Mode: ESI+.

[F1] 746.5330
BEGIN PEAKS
Mz 605.513 Int 100 <C38H69O5+>
Mz 606.515 Int 48
Mz 353.304 Int 13 <C22H41O3+>
Mz 711.517 Int 13 <C40H74NO7P+•>
Mz 712.522 Int 10
Mz 207.203 Int 8
Mz 607.519 Int 8
Mz 195.007 Int 8
Mz 391.711 Int 8
Mz 621.363 Int 7
Mz 603.554 Int 7 <C36H75O6+>
Mz 321.271 Int 6
Mz 205.192 Int 6
Mz 550.577 Int 5
END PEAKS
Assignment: C40H77NO9P+; most likely C40H76NO9P as [M+H]+. No structure assigned. Likely class: Glycerophospholipids. Elutes at 488 s.

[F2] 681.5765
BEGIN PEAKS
Mz 351.300 Int 100 <C21H39N2O2+>
Mz 369.310 Int 94 <C21H41N2O3+>
Mz 352.284 Int 61 <C21H38NO3+>
Mz 681.579 Int 41 <precursor>
Mz 333.288 Int 27
Mz 370.315 Int 22
Mz 387.322 Int 18 <C21H43N2O4+>
Mz 237.222 Int 12 <C16H29O+>
Mz 353.291 Int 11
Mz 334.298 Int 5
Mz 679.435 Int 5
Mz 366.296 Int 4
Mz 309.283 Int 4
Mz 323.301 Int 3
END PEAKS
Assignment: Best ion formula, uncertain: C40H77N2O6+. Elutes at 480 s.

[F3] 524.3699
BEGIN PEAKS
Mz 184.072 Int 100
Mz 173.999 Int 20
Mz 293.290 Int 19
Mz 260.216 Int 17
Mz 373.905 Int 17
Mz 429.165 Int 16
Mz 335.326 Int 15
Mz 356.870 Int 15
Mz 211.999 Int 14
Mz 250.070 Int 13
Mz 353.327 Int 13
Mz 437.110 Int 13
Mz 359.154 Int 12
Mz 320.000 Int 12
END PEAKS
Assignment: Best ion formula, uncertain: C26H55NO7P+. Elutes at 430 s.

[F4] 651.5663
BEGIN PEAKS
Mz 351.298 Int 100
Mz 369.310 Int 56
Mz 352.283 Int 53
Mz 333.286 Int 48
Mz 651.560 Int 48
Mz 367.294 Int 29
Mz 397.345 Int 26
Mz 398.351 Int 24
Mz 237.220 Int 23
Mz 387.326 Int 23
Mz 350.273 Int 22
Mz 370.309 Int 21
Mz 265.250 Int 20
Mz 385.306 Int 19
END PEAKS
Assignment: Ion formula C39H75N2O5+; adduct and structure open. A better scan would help confirm this. Elutes at 444 s.

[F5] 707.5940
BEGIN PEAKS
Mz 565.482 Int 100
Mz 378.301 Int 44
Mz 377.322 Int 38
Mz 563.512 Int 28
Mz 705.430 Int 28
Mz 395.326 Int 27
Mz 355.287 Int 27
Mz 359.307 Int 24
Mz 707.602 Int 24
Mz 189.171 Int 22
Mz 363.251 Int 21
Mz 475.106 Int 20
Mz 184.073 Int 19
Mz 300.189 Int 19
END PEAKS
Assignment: Best ion formula, uncertain: C42H79N2O6+. A better scan would help confirm this. Elutes at 471 s.

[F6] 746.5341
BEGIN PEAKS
Mz 605.513 Int 100 <C38H69O5+>
Mz 606.522 Int 30 <C34H73NO5P+>
Mz 711.536 Int 24
Mz 607.518 Int 14
Mz 265.256 Int 12
Mz 195.005 Int 11 <C5H8O6P+>
Mz 279.266 Int 10
Mz 367.285 Int 9 <C22H39O4+>
Mz 580.512 Int 9
Mz 743.433 Int 8
Mz 576.499 Int 8 <C36H66NO4+>
Mz 475.211 Int 8
Mz 523.341 Int 8 <C26H52O8P+>
Mz 575.515 Int 8 <C34H72O4P+>
END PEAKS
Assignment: C40H77NO9P+; most likely C40H76NO9P as [M+H]+. No structure assigned. Likely class: Glycerophospholipids. Elutes at 456 s.

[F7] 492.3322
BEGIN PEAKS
Mz 173.131 Int 100 <C13H17+>
Mz 255.209 Int 19
Mz 185.134 Int 18
Mz 174.135 Int 16
Mz 327.225 Int 14
Mz 299.209 Int 10
Mz 383.322 Int 9
Mz 185.087 Int 8
Mz 175.145 Int 8
Mz 489.303 Int 8
Mz 300.228 Int 8
Mz 186.134 Int 8
Mz 328.238 Int 7
Mz 273.264 Int 7
END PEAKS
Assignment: Best ion formula, uncertain: C28H46NO6+. Elutes at 478 s.

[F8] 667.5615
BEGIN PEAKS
Mz 351.300 Int 100 <C21H39N2O2+>
Mz 369.311 Int 76 <C21H41N2O3+>
Mz 352.289 Int 63
Mz 667.561 Int 34 <precursor>
Mz 370.316 Int 20
Mz 333.290 Int 20 <C21H37N2O+>
Mz 353.291 Int 16
Mz 237.222 Int 14
Mz 254.247 Int 10 <C16H32NO+>
Mz 334.294 Int 10
Mz 305.298 Int 8
Mz 387.323 Int 8 <C21H43N2O4+>
Mz 388.324 Int 5
Mz 371.316 Int 5
END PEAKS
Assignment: C39H75N2O6+; most likely C39H74N2O6 as [M+H]+. No structure assigned. Elutes at 400 s.

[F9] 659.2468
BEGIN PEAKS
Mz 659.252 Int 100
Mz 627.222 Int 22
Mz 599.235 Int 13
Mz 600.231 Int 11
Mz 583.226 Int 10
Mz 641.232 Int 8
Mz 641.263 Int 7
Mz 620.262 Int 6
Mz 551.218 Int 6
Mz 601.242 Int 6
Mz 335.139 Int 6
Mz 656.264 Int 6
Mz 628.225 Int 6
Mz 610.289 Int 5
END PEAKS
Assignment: Losses from the precursor: CH4O to 627.222, C12H20O10 to 335.139. Elutes at 488 s.

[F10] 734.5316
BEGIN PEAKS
Mz 593.515 Int 100 <C37H69O5+>
Mz 591.498 Int 66 <C37H67O5+>
Mz 594.523 Int 55 <C33H73NO5P+>
Mz 533.363 Int 19
Mz 320.066 Int 18 <C12H17O8P+•>
Mz 592.510 Int 18
Mz 355.287 Int 17 <C24H37NO+•>
Mz 339.292 Int 17 <C24H37N+•>
Mz 554.331 Int 15
Mz 328.266 Int 13
Mz 667.020 Int 13
Mz 230.152 Int 13
Mz 588.722 Int 12
Mz 221.132 Int 12 <C17H17+>
END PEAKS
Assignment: Best ion formula, uncertain: C39H77NO9P+. Likely class: Glycerophospholipids. Elutes at 377 s.

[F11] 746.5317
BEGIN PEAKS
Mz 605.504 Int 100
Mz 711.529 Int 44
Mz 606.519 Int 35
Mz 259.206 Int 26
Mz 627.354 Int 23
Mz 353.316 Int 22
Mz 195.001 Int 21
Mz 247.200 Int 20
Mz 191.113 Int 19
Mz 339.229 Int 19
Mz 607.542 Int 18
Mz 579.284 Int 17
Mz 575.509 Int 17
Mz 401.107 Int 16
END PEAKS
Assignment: Best ion formula, uncertain: C40H77NO9P+. Elutes at 416 s.

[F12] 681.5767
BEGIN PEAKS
Mz 351.301 Int 100 <C21H39N2O2+>
Mz 369.311 Int 87 <C21H41N2O3+>
Mz 352.286 Int 49 <C24H36N2+•>
Mz 681.574 Int 39 <precursor>
Mz 370.312 Int 24
Mz 333.289 Int 19 <C21H37N2O+>
Mz 353.287 Int 14
Mz 237.223 Int 13
Mz 387.321 Int 13 <C21H43N2O4+>
Mz 365.314 Int 7 <C22H41N2O2+>
Mz 679.441 Int 6
Mz 305.297 Int 5
Mz 254.249 Int 5 <C16H32NO+>
Mz 306.278 Int 5 <C20H36NO+>
END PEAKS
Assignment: C40H77N2O6+; most likely C40H76N2O6 as [M+H]+. No structure assigned. Elutes at 481 s.
Possible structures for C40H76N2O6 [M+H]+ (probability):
- CCCCCCCCCCCCCC(CC(=O)NC(CCCN)C(=O)O)OC(=O)CC(O)CCCCCCCC1CC1CCCCCC 45%
- CCCCCCCCCCCCCC(CC(=O)NC(CCCN)C(=O)O)OC(=O)C(O)CCCCCCCCC1CC1CCCCCC 19%
- something else 36%

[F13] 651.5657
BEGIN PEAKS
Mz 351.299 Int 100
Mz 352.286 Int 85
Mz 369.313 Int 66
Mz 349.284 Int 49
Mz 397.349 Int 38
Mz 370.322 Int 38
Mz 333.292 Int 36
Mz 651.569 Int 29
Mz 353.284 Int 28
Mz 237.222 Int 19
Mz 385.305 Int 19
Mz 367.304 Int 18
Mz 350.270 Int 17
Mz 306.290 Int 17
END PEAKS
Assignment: Ion formula C39H75N2O5+; adduct and structure open. A better scan would help confirm this. Elutes at 445 s.

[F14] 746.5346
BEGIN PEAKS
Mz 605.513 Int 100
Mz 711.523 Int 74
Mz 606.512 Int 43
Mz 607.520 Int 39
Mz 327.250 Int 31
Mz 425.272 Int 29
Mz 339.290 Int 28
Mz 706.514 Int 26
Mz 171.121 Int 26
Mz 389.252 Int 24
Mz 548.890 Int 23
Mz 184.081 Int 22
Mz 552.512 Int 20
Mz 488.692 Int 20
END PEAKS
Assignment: Best ion formula, uncertain: C40H77NO9P+. A better scan would help confirm this. Elutes at 425 s.

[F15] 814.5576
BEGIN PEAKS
Mz 184.073 Int 100 <C5H15NO4P+>
Mz 778.525 Int 15
Mz 229.119 Int 9 <C8H22O5P+>
Mz 176.116 Int 9
Mz 812.586 Int 8
Mz 424.205 Int 8
Mz 265.295 Int 8
Mz 342.086 Int 7
Mz 437.711 Int 7
Mz 243.085 Int 7
Mz 371.837 Int 6
Mz 475.222 Int 6
Mz 564.445 Int 6
Mz 754.477 Int 6
END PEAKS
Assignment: Likely the lipid PC 36:4;O2 (C44H80NO10P, [M+H]+). Elutes at 457 s.

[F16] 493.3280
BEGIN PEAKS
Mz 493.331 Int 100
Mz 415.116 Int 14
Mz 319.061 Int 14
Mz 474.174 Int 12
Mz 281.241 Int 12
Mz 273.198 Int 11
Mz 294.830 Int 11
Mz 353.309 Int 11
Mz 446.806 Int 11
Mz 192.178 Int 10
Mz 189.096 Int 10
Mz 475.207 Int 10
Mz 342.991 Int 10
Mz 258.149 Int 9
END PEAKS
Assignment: Best ion formula, uncertain: C30H46NaO4+. A better scan would help confirm this. Elutes at 402 s.

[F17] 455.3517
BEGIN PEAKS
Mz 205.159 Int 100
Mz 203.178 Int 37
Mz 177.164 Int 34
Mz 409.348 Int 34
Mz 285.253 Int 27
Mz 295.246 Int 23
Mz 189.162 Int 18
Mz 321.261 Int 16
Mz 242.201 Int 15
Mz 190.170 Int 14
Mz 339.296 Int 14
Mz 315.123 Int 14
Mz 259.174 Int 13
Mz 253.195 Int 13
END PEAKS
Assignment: Ion formula C30H47O3+; adduct and structure open. Elutes at 404 s.

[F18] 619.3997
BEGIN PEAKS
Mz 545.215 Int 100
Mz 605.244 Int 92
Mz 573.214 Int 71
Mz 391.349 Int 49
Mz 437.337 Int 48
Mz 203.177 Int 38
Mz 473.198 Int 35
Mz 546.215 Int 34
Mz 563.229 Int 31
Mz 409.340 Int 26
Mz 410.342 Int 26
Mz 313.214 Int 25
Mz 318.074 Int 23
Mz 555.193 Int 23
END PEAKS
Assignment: Ion formula C39H55O6+; adduct and structure open. A better scan would help confirm this. Much of the strong signal is not assigned to this ion. Elutes at 448 s.

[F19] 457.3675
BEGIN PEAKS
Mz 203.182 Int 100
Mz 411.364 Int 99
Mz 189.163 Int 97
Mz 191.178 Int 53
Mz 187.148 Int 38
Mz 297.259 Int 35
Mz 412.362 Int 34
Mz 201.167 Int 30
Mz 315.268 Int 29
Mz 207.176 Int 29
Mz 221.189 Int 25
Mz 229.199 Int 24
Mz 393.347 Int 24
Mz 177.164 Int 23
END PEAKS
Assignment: Ion formula C30H49O3+; adduct and structure open. A better scan would help confirm this. Elutes at 472 s.

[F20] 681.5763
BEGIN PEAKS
Mz 351.301 Int 100 <C21H39N2O2+>
Mz 352.287 Int 69 <C24H36N2+•>
Mz 369.314 Int 68 <C26H41O+>
Mz 370.317 Int 22
Mz 333.289 Int 20 <C21H37N2O+>
Mz 681.577 Int 15 <precursor>
Mz 353.282 Int 12
Mz 291.262 Int 8
Mz 298.865 Int 8
Mz 266.216 Int 7
Mz 387.324 Int 7
Mz 422.278 Int 7
Mz 371.315 Int 7 <C22H43O4+>
Mz 650.305 Int 7
END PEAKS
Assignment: Best ion formula, uncertain: C40H77N2O6+. Elutes at 435 s.

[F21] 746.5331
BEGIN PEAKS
Mz 605.515 Int 100 <C38H69O5+>
Mz 606.522 Int 47 <C34H73NO5P+>
Mz 552.502 Int 25
Mz 712.524 Int 22
Mz 711.533 Int 22
Mz 195.004 Int 21 <C5H8O6P+>
Mz 353.308 Int 20 <C25H39N+•>
Mz 540.876 Int 18
Mz 564.367 Int 17 <C28H55NO8P+>
Mz 218.001 Int 17
Mz 421.265 Int 16
Mz 663.824 Int 16
Mz 519.329 Int 16
Mz 535.460 Int 15 <C33H61NO4+•>
END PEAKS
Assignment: Best ion formula, uncertain: C40H77NO9P+. Elutes at 417 s.

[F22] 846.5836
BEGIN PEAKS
Mz 184.073 Int 100 <C5H15NO4P+>
Mz 846.575 Int 19 <precursor>
Mz 299.264 Int 17
Mz 185.074 Int 11
Mz 807.997 Int 10
Mz 507.270 Int 10 <C24H44O9P+>
Mz 230.079 Int 9 <C6H17NO6P+>
Mz 729.506 Int 9 <C40H74O9P+>
Mz 401.249 Int 9 <C28H33O2+>
Mz 249.152 Int 9
Mz 674.434 Int 8
Mz 490.298 Int 8
Mz 533.240 Int 8
Mz 778.516 Int 8
END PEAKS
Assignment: Best ion formula, uncertain: C45H85NO11P+. Elutes at 466 s.

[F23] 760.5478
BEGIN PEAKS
Mz 619.528 Int 100 <C39H71O5+>
Mz 620.525 Int 36 <C38H70NO5+>
Mz 621.537 Int 31 <C39H74O3P+>
Mz 339.294 Int 19
Mz 355.283 Int 16 <C21H39O4+>
Mz 381.295 Int 16
Mz 535.170 Int 11
Mz 184.094 Int 11
Mz 308.296 Int 10 <C20H38NO+>
Mz 309.293 Int 10
Mz 215.885 Int 10
Mz 705.340 Int 9
Mz 247.197 Int 9
Mz 585.261 Int 9
END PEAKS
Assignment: C41H79NO9P+; most likely C41H78NO9P as [M+H]+. No structure assigned. Likely class: Glycerophospholipids. Elutes at 403 s.

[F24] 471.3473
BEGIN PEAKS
Mz 471.346 Int 100 <precursor>
Mz 425.340 Int 22 <C29H45O2+ loss of CH2O2>
Mz 235.168 Int 11 <C15H23O2+>
Mz 189.164 Int 9 <C14H21+>
Mz 426.342 Int 6
Mz 407.327 Int 5
Mz 317.212 Int 5 <C20H29O3+>
Mz 217.158 Int 4 <C15H21O+>
Mz 191.179 Int 3 <C14H23+>
Mz 201.166 Int 3
Mz 236.171 Int 3
Mz 269.229 Int 3
Mz 435.324 Int 3 <C30H43O2+ loss of 2 H2O>
Mz 318.213 Int 3
END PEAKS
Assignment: [M+H]+ of C30H46O4; best candidate, uncertain: enoxolone, CC1(C(=O)O)CCC2(C)CCC3(C)C(=CC(=O)C4C5(C)CCC(O)C(C)(C)C5CCC43C)C2C1. Elutes at 400 s.
Possible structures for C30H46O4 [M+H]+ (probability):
- enoxolone, CC1(C(=O)O)CCC2(C)CCC3(C)C(=CC(=O)C4C5(C)CCC(O)C(C)(C)C5CCC43C)C2C1 57%
- Obtusilin, CC1CCC2(C(=O)O)CCC3(C)C(=CC(=O)C4C5(C)CCC(O)C(C)(C)C5CCC43C)C2C1C 7%
- CC1(C)CCC2(C(=O)O)CCC3(C)C(=CC(=O)C4C5(C)CCC(O)C(C)(C)C5CCC43C)C2C1 5%
- something else 31%

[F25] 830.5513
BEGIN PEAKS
Mz 184.073 Int 100 <C5H15NO4P+>
Mz 475.210 Int 15 <C22H36O9P+>
Mz 827.504 Int 15
Mz 711.523 Int 12
Mz 443.187 Int 11
Mz 201.130 Int 11
Mz 518.248 Int 11
Mz 830.540 Int 9
Mz 430.165 Int 8
Mz 185.078 Int 8
Mz 575.489 Int 8 <C33H67O7+>
Mz 645.576 Int 8
Mz 771.503 Int 8
Mz 197.131 Int 7 <C8H22O3P+>
END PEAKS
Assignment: Best ion formula, uncertain: C44H81NO11P+. Elutes at 455 s.

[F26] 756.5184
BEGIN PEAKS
Mz 619.527 Int 100 <C39H71O5+>
Mz 620.530 Int 13
Mz 714.465 Int 11
Mz 184.075 Int 10 <C12H10NO+>
Mz 756.516 Int 10 <precursor>
Mz 615.505 Int 7
Mz 441.237 Int 6
Mz 508.364 Int 6 <C29H50NO6+>
Mz 449.229 Int 6 <C21H38O8P+>
Mz 524.500 Int 6
Mz 641.337 Int 6
Mz 549.826 Int 5
Mz 576.410 Int 5
Mz 613.107 Int 5
END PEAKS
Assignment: Best ion formula, uncertain: C41H75NO9P+. Elutes at 426 s.

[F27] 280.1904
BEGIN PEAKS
Mz 224.127 Int 100 <C12H18NO3+ loss of C4H8>
Mz 280.189 Int 42 <precursor>
Mz 225.133 Int 9
Mz 195.092 Int 7
Mz 201.047 Int 3
Mz 224.172 Int 3
Mz 178.117 Int 3
Mz 194.079 Int 2
Mz 265.157 Int 2
END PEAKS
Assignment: C16H26NO3+; most likely C16H25NO3 as [M+H]+. No structure assigned. A better scan would help confirm this. Elutes at 387 s.

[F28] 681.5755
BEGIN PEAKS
Mz 351.299 Int 100 <C21H39N2O2+>
Mz 369.310 Int 90 <C21H41N2O3+>
Mz 352.290 Int 60
Mz 237.222 Int 29 <C16H29O+>
Mz 333.292 Int 25
Mz 681.584 Int 24 <precursor>
Mz 387.322 Int 15 <C21H43N2O4+>
Mz 353.292 Int 14
Mz 370.312 Int 10
Mz 341.694 Int 10
Mz 679.441 Int 10
Mz 306.291 Int 9
Mz 481.186 Int 9
Mz 401.305 Int 8
END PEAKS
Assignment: Best ion formula, uncertain: C40H77N2O6+. A better scan would help confirm this. Elutes at 432 s.
Possible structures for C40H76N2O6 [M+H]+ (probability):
- CCCCCCCCCCCCCC(CC(=O)NC(CCCN)C(=O)O)OC(=O)C(O)CCCCCCCCC1CC1CCCCCC 21%
- CCCCCCCCCCCCCC(CC(=O)NC(CCCN)C(=O)O)OC(=O)CC(O)CCCCCCCC1CC1CCCCCC 5%
- something else 74%

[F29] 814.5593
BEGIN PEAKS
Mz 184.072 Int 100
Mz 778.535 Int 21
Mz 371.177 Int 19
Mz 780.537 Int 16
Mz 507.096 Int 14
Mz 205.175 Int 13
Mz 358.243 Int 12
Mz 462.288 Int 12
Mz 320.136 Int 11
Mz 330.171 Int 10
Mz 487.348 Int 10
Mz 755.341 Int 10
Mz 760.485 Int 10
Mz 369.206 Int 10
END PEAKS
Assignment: Ion formula C44H81NO10P+; adduct and structure open. Elutes at 453 s.

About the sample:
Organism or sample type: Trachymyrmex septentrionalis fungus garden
Acquired on: maXis
Method: C18 reversed phase, ESI, maXis Q-TOF
Extract: dichloromethane/methanol
Material: fungus garden
Title: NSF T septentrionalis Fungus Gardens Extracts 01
